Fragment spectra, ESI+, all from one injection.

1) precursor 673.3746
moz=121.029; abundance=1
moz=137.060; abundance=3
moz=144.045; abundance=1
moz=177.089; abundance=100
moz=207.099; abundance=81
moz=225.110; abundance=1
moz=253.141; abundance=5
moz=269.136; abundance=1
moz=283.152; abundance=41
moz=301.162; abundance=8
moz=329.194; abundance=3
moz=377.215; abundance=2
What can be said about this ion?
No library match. Formula: undetermined. RT 265 s.

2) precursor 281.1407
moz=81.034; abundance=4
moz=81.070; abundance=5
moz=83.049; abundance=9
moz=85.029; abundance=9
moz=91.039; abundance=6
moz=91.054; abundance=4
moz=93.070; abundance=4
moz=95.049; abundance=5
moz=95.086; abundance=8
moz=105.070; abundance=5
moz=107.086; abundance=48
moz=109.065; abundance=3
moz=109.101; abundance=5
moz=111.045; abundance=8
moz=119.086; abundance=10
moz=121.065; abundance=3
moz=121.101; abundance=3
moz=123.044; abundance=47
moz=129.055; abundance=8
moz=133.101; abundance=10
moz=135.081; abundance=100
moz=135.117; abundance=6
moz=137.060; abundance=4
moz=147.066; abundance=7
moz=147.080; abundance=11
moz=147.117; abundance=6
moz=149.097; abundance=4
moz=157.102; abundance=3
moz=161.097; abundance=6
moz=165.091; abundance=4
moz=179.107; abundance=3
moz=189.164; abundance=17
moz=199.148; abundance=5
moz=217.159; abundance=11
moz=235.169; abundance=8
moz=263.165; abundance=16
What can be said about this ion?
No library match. Formula: undetermined. By mass alone: 147.117 C11H15+, 135.117 C10H15+, 135.081 C9H11O+, 133.101 C10H13+, 119.086 C9H11+, 111.045 C6H7O2+, 107.086 C8H11+, 105.070 C8H9+, 95.086 C7H11+, 95.049 C6H7O+, 91.039 C3H7O3+, 83.049 C5H7O+, 81.070 C6H9+. RT 268 s.

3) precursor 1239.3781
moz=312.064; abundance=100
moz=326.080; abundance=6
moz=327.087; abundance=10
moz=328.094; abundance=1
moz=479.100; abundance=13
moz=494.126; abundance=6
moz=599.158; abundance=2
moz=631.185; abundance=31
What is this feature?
Likely formula C38H28N2O6 ([2M+Na]+, ion C76H56N4NaO12+). This ion alone may not settle the call. RT 269 s.
Peaks:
- 326.080 C19H13NNaO3+
- 312.064 C18H11NNaO3+

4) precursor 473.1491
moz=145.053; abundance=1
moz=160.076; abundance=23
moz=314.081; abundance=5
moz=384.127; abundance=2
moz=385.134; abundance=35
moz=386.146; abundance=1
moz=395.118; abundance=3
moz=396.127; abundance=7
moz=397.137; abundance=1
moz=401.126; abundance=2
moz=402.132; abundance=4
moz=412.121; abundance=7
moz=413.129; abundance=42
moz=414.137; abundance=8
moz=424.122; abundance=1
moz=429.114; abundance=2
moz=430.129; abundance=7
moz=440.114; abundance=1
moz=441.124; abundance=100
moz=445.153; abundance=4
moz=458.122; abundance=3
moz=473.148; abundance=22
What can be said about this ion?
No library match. Candidate ion formulas, none certain: C22H25N4O6S+ (score 0.12, explains 86%). Neutral losses: CH4O to 441.124, C2H4O2 to 413.129. RT 270 s.

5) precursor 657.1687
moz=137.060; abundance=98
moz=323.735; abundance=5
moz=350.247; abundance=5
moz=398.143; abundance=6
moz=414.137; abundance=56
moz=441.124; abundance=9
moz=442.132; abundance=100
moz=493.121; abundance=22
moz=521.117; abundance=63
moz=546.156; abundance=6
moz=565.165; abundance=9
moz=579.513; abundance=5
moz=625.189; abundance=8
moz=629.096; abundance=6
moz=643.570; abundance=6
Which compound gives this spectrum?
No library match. Formula: undetermined. RT 263 s.

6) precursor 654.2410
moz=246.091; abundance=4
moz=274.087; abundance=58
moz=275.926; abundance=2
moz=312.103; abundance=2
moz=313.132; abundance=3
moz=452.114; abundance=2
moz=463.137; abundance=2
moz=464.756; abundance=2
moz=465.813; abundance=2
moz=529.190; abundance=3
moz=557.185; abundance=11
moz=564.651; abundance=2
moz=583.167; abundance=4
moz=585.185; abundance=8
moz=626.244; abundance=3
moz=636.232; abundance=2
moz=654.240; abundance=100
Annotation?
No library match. Candidate ion formulas, none certain: C30H40NO15+ (score 0.83, explains 77%); C25H45NNaO15S+ (score 0.08, explains 85%). Assuming C30H40NO15+: fragment formulas: 626.244 C29H40NO14+, 583.167 C26H31O15+, 557.185 C25H33O14+, 529.190 C24H33O13+, 274.087 C18H12NO2+, 246.091 C17H12NO+. RT 260 s.

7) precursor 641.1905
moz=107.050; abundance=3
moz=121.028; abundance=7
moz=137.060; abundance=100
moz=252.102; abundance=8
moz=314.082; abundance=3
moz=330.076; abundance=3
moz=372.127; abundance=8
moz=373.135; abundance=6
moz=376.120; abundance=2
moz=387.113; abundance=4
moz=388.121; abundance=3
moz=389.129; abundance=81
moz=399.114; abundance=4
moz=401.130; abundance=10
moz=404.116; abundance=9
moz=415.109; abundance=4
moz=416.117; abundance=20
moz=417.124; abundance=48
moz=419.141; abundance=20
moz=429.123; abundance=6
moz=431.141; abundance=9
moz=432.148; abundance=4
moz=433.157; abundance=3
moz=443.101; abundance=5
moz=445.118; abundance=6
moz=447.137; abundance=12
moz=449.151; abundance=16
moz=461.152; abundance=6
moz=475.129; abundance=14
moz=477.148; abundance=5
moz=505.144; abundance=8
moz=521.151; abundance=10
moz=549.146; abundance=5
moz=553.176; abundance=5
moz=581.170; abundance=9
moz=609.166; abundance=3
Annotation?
Ion formula probably C38H29N2O8+. RT 265 s.
Peaks:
- 581.170 C36H25N2O6+ (C2H4O2 lost)
- 553.176 C35H25N2O5+ (C3H4O3 lost)
- 549.146 C35H21N2O5+ (C3H8O3 lost)
- 521.151 C34H21N2O4+
- 505.144 C35H21O4+
- 477.148 C34H21O3+
- 475.129 C29H19N2O5+
- 461.152 C29H21N2O4+
- 449.151 C28H21N2O4+
- 445.118 C28H17N2O4+
- 431.141 C28H19N2O3+
- 429.123 C28H17N2O3+
- 419.141 C27H19N2O3+
- 417.124 C27H17N2O3+
- 416.117 C27H16N2O3+•
- 415.109 C27H15N2O3+
- 401.130 C27H17N2O2+
- 399.114 C27H15N2O2+
- 389.129 C26H17N2O2+
- 373.135 C26H17N2O+
- 252.102 C16H14NO2+
- 137.060 C8H9O2+
- 121.028 C7H5O2+

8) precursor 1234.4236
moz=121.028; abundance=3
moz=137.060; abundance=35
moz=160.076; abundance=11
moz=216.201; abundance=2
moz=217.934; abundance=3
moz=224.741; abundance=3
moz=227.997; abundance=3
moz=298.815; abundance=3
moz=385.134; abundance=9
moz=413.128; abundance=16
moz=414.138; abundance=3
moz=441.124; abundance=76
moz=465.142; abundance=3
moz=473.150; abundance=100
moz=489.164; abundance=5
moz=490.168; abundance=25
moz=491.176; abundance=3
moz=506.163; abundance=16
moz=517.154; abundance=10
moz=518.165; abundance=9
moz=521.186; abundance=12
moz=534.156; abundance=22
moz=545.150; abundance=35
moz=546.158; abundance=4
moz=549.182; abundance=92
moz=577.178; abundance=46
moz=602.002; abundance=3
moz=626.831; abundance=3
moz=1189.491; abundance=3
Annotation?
Likely formula C38H28N2O6 ([2M+NH4]+, ion C76H60N5O12+). This ion alone may not settle the call. RT 271 s.
Peaks:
- 413.128 C28H17N2O2+
- 160.076 C10H10NO+
- 137.060 C8H9O2+

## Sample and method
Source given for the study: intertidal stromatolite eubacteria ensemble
Instrument: Q Exactive
Preparation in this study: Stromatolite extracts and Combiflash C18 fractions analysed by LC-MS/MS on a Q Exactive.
Sample: setting: intertidal pool
Dataset: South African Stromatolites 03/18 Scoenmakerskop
